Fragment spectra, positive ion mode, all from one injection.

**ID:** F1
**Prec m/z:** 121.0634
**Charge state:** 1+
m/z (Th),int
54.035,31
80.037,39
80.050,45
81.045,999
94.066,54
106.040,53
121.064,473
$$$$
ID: Fragments with one fitting formula: 106.040 C5H4N3+, 81.045 C4H5N2+. Retention 17.5 min.

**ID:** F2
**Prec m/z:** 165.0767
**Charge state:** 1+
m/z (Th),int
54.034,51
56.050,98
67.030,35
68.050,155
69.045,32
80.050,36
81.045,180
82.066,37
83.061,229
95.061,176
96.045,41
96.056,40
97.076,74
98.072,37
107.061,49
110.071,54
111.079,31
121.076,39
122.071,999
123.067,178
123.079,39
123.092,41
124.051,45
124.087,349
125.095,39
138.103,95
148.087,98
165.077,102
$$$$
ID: C7H9N4O+; most likely C7H8N4O as [M+H]+. No structure assigned. Confidence 0.88. Retention 17.6 min.
Peaks:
  m/z 165.077 C7H9N4O+ (precursor)
  m/z 124.051 C5H6N3O+ (loss of C2H3N)
  m/z 123.067 C5H7N4+ (loss of C2H2O)
  m/z 122.071 C6H8N3+ (loss of HNCO)
  m/z 110.071 C5H8N3+ (loss of C2HNO)
  m/z 107.061 C6H7N2+ (loss of CH2N2O)
  m/z 97.076 C5H9N2+ (loss of C2N2O)
  m/z 96.056 C4H6N3+ (loss of C3H3NO)
  m/z 96.045 C5H6NO+ (loss of C2H3N3)
  m/z 95.061 C5H7N2+ (loss of C2H2N2O)
  m/z 83.061 C4H7N2+ (loss of C3H2N2O)
  m/z 81.045 C4H5N2+ (loss of C3H4N2O)
  m/z 68.050 C4H6N+ (loss of C3H3N3O)
  m/z 56.050 C3H6N+
  m/z 54.034 C3H4N+

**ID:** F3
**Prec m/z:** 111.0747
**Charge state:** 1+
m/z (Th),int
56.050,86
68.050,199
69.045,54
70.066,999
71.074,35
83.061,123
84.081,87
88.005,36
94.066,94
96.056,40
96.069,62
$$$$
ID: No confident match or formula. Retention 17.6 min.

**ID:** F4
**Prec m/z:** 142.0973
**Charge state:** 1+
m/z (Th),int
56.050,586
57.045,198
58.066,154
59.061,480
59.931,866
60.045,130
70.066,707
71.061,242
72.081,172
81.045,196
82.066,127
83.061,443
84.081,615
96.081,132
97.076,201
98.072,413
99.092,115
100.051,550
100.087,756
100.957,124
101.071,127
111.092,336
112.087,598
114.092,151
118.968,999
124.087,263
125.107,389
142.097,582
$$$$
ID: Ion formula C6H12N3O+; adduct and structure open. Confidence 0.93. Retention 17.7 min.
Peaks:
  m/z 142.097 C6H12N3O+ (precursor)
  m/z 124.087 C6H10N3+ (loss of H2O)
  m/z 112.087 C5H10N3+ (loss of CH2O)
  m/z 101.071 C4H9N2O+ (loss of C2H3N)
  m/z 100.087 C4H10N3+ (loss of C2H2O)
  m/z 100.051 C3H6N3O+ (loss of C3H6)
  m/z 99.092 C5H11N2+ (loss of HNCO)
  m/z 98.072 C4H8N3+ (loss of C2H4O)
  m/z 97.076 C5H9N2+ (loss of CH3NO)
  m/z 84.081 C5H10N+ (loss of CH2N2O)
  m/z 83.061 C4H7N2+ (loss of C2H5NO)
  m/z 82.066 C5H8N+ (loss of CH4N2O)
  m/z 81.045 C4H5N2+ (loss of C2H7NO)
  m/z 72.081 C4H10N+ (loss of C2H2N2O)
  m/z 71.061 C3H7N2+ (loss of C3H5NO)
  m/z 70.066 C4H8N+ (loss of C2H4N2O)
  m/z 60.045 C2H6NO+ (loss of C4H6N2)
  m/z 59.061 C2H7N2+ (loss of C4H5NO)
  m/z 58.066 C3H8N+ (loss of C3H4N2O)
  m/z 57.045 C2H5N2+ (loss of C4H7NO)
  m/z 56.050 C3H6N+ (loss of C3H6N2O)

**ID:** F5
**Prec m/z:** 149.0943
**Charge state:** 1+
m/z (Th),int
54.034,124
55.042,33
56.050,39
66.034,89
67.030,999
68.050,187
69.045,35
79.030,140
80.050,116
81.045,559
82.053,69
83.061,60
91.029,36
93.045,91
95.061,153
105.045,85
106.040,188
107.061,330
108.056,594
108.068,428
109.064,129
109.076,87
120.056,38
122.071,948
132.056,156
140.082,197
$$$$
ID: Fragments with one fitting formula: 122.071 C6H8N3+, 109.076 C6H9N2+, 108.056 C5H6N3+, 107.061 C6H7N2+, 106.040 C5H4N3+, 105.045 C6H5N2+, 95.061 C5H7N2+, 93.045 C5H5N2+, 83.061 C4H7N2+, 81.045 C4H5N2+, 80.050 C5H6N+, 79.030 C4H3N2+. Retention 17.7 min.

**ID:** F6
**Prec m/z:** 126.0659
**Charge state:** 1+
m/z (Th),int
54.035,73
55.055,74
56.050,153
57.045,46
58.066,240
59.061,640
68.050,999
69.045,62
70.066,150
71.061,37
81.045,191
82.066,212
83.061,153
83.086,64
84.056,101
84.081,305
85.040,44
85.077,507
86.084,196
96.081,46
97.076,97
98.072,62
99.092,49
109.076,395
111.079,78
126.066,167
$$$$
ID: C5H8N3O+; most likely C5H7N3O as [M+H]+. No structure assigned. Confidence 0.79. Retention 17.6 min.
Peaks:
  m/z 126.066 C5H8N3O+ (precursor)
  m/z 98.072 C4H8N3+ (loss of CO)
  m/z 85.040 C3H5N2O+ (loss of C2H3N)
  m/z 84.056 C3H6N3+ (loss of C2H2O)
  m/z 83.061 C4H7N2+ (loss of HNCO)
  m/z 81.045 C4H5N2+ (loss of CH3NO)
  m/z 70.066 C4H8N+ (loss of CN2O)
  m/z 69.045 C3H5N2+ (loss of C2H3NO)
  m/z 68.050 C4H6N+ (loss of CH2N2O)
  m/z 59.061 C2H7N2+ (loss of C3HNO)
  m/z 58.066 C3H8N+ (loss of C2N2O)
  m/z 57.045 C2H5N2+ (loss of C3H3NO)
  m/z 56.050 C3H6N+ (loss of C2H2N2O)
  m/z 55.055 C4H7+ (loss of CHN3O)
  m/z 54.035 C3H4N+ (loss of C2H4N2O)

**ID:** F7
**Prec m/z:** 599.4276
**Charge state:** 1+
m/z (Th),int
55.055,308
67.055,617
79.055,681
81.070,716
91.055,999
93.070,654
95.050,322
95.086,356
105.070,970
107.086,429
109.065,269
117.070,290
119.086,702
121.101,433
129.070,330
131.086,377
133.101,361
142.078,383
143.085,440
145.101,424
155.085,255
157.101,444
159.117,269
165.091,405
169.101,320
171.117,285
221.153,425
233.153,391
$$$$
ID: Fragments with one fitting formula: 169.101 C13H13+, 159.117 C12H15+, 157.101 C12H13+, 155.085 C12H11+, 145.101 C11H13+, 143.085 C11H11+, 133.101 C10H13+, 131.086 C10H11+, 129.070 C10H9+, 121.101 C9H13+, 119.086 C9H11+, 117.070 C9H9+, 109.065 C7H9O+, 107.086 C8H11+, 105.070 C8H9+, 95.086 C7H11+, 95.050 C6H7O+, 93.070 C7H9+, 91.055 C7H7+, 81.070 C6H9+, 79.055 C6H7+, 67.055 C5H7+, 55.055 C4H7+. Often a marker: 91.055 (benzyl or tropylium); isomers are possible. Retention 17.6 min.

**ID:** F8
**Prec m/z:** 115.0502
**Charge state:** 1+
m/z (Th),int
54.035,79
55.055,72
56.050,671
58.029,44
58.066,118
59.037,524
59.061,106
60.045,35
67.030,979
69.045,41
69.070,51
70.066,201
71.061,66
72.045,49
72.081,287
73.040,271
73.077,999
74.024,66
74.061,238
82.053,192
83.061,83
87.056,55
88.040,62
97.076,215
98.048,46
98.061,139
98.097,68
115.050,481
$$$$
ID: Ion formula probably C4H7N2O2+. Confidence 0.56. Retention 17.7 min.
Peaks:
  m/z 115.050 C4H7N2O2+ (precursor)
  m/z 88.040 C3H6NO2+ (loss of HCN)
  m/z 87.056 C3H7N2O+ (loss of CO)
  m/z 74.024 C2H4NO2+ (loss of C2H3N)
  m/z 73.040 C2H5N2O+ (loss of C2H2O)
  m/z 72.045 C3H6NO+ (loss of HNCO)
  m/z 71.061 C3H7N2+ (loss of CO2)
  m/z 69.045 C3H5N2+ (loss of CH2O2)
  m/z 67.030 C3H3N2+ (loss of CH4O2)
  m/z 59.061 C2H7N2+ (loss of C2O2)
  m/z 58.029 C2H4NO+ (loss of C2H3NO)
  m/z 56.050 C3H6N+ (loss of CHNO2)
  m/z 54.035 C3H4N+ (loss of CH3NO2)

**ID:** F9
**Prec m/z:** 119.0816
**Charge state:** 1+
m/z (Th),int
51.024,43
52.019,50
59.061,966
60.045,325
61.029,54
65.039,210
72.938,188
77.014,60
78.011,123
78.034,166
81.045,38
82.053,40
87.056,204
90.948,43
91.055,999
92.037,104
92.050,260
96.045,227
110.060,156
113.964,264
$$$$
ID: Ion formula probably C4H11N2O2+. The call may need more than this one scan. Retention 17.6 min.

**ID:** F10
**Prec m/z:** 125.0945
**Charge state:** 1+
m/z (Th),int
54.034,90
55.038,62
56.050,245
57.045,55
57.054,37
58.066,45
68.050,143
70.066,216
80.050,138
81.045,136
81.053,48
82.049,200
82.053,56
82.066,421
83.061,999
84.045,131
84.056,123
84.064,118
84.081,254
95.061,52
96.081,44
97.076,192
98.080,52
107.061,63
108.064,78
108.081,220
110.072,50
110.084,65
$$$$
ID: Fragments with one fitting formula: 110.072 C5H8N3+, 97.076 C5H9N2+, 95.061 C5H7N2+, 84.081 C5H10N+, 84.056 C3H6N3+, 83.061 C4H7N2+, 82.066 C5H8N+, 81.045 C4H5N2+, 80.050 C5H6N+, 70.066 C4H8N+, 68.050 C4H6N+, 57.045 C2H5N2+, 56.050 C3H6N+, 54.034 C3H4N+. Often a marker: 84.081 (lysine or pipecolate immonium), 70.066 (proline immonium); isomers are possible. Retention 17.5 min.

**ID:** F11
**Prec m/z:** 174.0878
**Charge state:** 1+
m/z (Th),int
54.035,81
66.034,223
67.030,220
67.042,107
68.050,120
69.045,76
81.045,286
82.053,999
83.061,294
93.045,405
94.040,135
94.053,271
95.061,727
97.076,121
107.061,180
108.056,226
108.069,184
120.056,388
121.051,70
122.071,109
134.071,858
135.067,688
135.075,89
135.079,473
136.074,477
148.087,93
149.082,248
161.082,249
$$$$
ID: Neutral losses: 3 H2O to 120.056. Fragments with one fitting formula: 122.071 C6H8N3+, 108.056 C5H6N3+, 107.061 C6H7N2+, 97.076 C5H9N2+, 95.061 C5H7N2+, 83.061 C4H7N2+, 81.045 C4H5N2+, 69.045 C3H5N2+, 68.050 C4H6N+, 67.030 C3H3N2+, 66.034 C4H4N+, 54.035 C3H4N+. Retention 17.5 min.

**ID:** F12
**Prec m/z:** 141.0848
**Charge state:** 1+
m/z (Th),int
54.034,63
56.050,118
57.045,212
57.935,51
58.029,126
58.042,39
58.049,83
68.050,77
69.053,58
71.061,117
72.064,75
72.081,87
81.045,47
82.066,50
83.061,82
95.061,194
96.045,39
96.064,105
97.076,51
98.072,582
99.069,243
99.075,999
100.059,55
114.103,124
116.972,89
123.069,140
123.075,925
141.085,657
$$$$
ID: Neutral losses: H2O to 123.075, C2H2O to 99.075, CH3NO to 96.064. Retention 17.5 min.

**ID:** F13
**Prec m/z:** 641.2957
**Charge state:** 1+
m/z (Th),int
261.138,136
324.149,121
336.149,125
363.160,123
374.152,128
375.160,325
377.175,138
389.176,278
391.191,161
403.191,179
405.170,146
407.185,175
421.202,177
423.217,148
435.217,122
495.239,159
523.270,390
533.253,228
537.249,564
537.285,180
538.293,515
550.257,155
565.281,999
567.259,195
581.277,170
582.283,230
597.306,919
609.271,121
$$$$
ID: Ion formula probably C36H41N4O7+. This ion alone may not settle the call. Confidence 0.64. Retention 17.7 min.
Peaks:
  m/z 609.271 C35H37N4O6+ (loss of CH4O)
  m/z 581.277 C34H37N4O5+ (loss of C2H4O2)
  m/z 550.257 C30H36N3O7+ (loss of C6H5N)
  m/z 537.249 C29H35N3O7+•
  m/z 435.217 C27H31O5+
  m/z 421.202 C26H29O5+
  m/z 389.176 C25H25O4+
  m/z 377.175 C24H25O4+
  m/z 375.160 C24H23O4+
  m/z 374.152 C22H20N3O3+
  m/z 363.160 C23H23O4+
  m/z 336.149 C20H20N2O3+•
  m/z 324.149 C19H20N2O3+•

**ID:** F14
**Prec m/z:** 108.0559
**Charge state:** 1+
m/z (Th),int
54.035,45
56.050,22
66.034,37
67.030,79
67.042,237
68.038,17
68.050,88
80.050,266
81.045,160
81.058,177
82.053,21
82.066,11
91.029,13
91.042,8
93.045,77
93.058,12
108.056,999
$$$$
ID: C5H6N3+; most likely C5H5N3 as [M+H]+. No structure assigned. Confidence 0.94. Retention 17.6 min.
Peaks:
  m/z 108.056 C5H6N3+ (precursor)
  m/z 91.029 C5H3N2+ (loss of NH3)
  m/z 81.045 C4H5N2+ (loss of HCN)
  m/z 68.050 C4H6N+ (loss of CN2)
  m/z 67.030 C3H3N2+ (loss of C2H3N)
  m/z 66.034 C4H4N+ (loss of CH2N2)
  m/z 54.035 C3H4N+ (loss of C2H2N2)

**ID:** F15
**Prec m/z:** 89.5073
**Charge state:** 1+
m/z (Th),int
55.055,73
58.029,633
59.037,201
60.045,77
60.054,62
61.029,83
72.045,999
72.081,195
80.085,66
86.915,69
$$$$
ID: No confident match or formula. Retention 17.7 min.

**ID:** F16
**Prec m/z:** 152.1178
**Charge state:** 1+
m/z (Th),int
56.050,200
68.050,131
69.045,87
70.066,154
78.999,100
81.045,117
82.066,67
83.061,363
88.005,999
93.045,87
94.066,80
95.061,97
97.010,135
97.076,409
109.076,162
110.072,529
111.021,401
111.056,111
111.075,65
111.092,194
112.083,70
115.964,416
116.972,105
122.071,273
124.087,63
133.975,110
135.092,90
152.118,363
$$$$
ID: Ion formula probably C8H14N3+. Confidence 0.52. Retention 17.6 min.
Peaks:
  m/z 152.118 C8H14N3+ (precursor)
  m/z 135.092 C8H11N2+ (loss of NH3)
  m/z 124.087 C6H10N3+ (loss of C2H4)
  m/z 122.071 C6H8N3+ (loss of C2H6)
  m/z 111.092 C6H11N2+ (loss of C2H3N)
  m/z 110.072 C5H8N3+ (loss of C3H6)
  m/z 109.076 C6H9N2+ (loss of C2H5N)
  m/z 97.076 C5H9N2+ (loss of C3H5N)
  m/z 95.061 C5H7N2+ (loss of C3H7N)
  m/z 94.066 C6H8N+ (loss of C2H6N2)
  m/z 93.045 C5H5N2+ (loss of C3H9N)
  m/z 83.061 C4H7N2+ (loss of C4H7N)
  m/z 82.066 C5H8N+ (loss of C3H6N2)
  m/z 81.045 C4H5N2+ (loss of C4H9N)
  m/z 70.066 C4H8N+ (loss of C4H6N2)
  m/z 69.045 C3H5N2+ (loss of C5H9N)
  m/z 68.050 C4H6N+ (loss of C4H8N2)
  m/z 56.050 C3H6N+ (loss of C5H8N2)

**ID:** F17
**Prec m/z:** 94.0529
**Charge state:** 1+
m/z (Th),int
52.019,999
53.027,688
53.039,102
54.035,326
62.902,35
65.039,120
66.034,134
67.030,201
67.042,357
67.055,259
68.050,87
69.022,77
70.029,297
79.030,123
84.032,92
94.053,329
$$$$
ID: Neutral losses: HCN to 67.042. Fragments with one fitting formula: 79.030 C4H3N2+, 67.030 C3H3N2+, 66.034 C4H4N+, 65.039 C5H5+, 54.035 C3H4N+, 53.039 C4H5+, 52.019 C3H2N+. Retention 17.5 min.

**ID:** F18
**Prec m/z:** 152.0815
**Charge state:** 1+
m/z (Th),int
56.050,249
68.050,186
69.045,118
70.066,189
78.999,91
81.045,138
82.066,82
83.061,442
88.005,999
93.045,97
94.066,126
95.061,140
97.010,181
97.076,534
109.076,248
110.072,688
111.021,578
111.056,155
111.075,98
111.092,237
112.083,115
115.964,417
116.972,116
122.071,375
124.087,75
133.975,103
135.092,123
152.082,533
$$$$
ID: Ion formula C7H10N3O+; adduct and structure open. This ion alone may not settle the call. Confidence 0.95. Retention 17.4 min.
Peaks:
  m/z 152.082 C7H10N3O+ (precursor)
  m/z 124.087 C6H10N3+ (loss of CO)
  m/z 122.071 C6H8N3+ (loss of CH2O)
  m/z 111.056 C5H7N2O+ (loss of C2H3N)
  m/z 110.072 C5H8N3+ (loss of C2H2O)
  m/z 109.076 C6H9N2+ (loss of HNCO)
  m/z 97.076 C5H9N2+ (loss of C2HNO)
  m/z 95.061 C5H7N2+ (loss of C2H3NO)
  m/z 94.066 C6H8N+ (loss of CH2N2O)
  m/z 93.045 C5H5N2+ (loss of C2H5NO)
  m/z 83.061 C4H7N2+ (loss of C3H3NO)
  m/z 82.066 C5H8N+ (loss of C2H2N2O)
  m/z 81.045 C4H5N2+ (loss of C3H5NO)
  m/z 70.066 C4H8N+ (loss of C3H2N2O)
  m/z 69.045 C3H5N2+ (loss of C4H5NO)
  m/z 68.050 C4H6N+ (loss of C3H4N2O)
  m/z 56.050 C3H6N+ (loss of C4H4N2O)

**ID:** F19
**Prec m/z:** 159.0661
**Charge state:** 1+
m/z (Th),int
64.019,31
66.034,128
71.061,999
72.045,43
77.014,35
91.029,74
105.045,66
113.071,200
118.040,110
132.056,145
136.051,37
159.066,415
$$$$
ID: C8H7N4+; most likely C8H6N4 as [M+H]+. No structure assigned. Retention 17.5 min.

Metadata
Sample origin: Arabidopsis thaliana
MS platform: Q Exactive
Preparation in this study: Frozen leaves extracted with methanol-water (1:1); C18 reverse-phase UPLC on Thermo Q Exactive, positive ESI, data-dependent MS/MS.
Sample: setting: far-red enriched light; treatment: wounding; method: C18 reverse phase, positive ESI, Q Exactive; time: 0 h after wounding; material: leaves; genotype: wild type (Col); extract: methanol-water (1:1)
Project: Athaliana WT mutant 0-6h positive mode
